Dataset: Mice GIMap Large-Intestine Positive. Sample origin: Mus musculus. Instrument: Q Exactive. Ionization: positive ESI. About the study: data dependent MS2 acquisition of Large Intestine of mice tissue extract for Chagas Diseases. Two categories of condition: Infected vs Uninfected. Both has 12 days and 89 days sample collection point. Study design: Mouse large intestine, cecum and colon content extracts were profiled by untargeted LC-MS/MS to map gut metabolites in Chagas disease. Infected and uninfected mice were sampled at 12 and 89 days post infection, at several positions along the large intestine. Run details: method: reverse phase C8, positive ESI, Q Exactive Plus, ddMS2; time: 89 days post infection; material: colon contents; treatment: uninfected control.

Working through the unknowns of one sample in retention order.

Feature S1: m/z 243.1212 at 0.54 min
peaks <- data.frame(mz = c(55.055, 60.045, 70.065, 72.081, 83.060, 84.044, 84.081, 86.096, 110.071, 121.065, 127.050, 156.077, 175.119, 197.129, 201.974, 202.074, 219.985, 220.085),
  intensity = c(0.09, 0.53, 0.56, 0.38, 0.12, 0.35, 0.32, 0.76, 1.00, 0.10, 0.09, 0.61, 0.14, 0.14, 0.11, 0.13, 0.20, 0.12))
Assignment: Low-mass fragments fit 156.077 C6H10N3O2+, 121.065 C8H9O+, 110.071 C5H8N3+, 86.096 C5H12N+, 84.081 C5H10N+, 84.044 C4H6NO+, 83.060 C4H7N2+, 72.081 C4H10N+, 70.065 C4H8N+, 60.045 C2H6NO+, 55.055 C4H7+.

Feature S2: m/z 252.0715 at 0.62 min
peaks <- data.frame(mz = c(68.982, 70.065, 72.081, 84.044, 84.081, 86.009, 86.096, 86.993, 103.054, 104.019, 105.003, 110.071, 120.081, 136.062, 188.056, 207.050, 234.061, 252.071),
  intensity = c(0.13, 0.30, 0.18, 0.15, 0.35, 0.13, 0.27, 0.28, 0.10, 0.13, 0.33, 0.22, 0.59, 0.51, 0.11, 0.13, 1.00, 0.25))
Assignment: Precursor loses H2O to 234.061, CH3NO to 207.050, CH2O2 + H2O to 188.056. Low-mass fragments fit 136.062 C5H6N5+, 110.071 C5H8N3+, 84.044 C4H6NO+.

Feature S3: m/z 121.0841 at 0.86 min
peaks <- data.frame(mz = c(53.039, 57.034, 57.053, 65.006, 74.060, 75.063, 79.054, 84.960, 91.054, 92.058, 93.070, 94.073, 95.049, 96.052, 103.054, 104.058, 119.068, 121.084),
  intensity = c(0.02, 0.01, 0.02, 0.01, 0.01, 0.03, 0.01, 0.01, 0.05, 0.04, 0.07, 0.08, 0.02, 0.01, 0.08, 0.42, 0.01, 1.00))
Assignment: The ion is C8H10N+. What was isolated is the M+1 isotope of that ion.
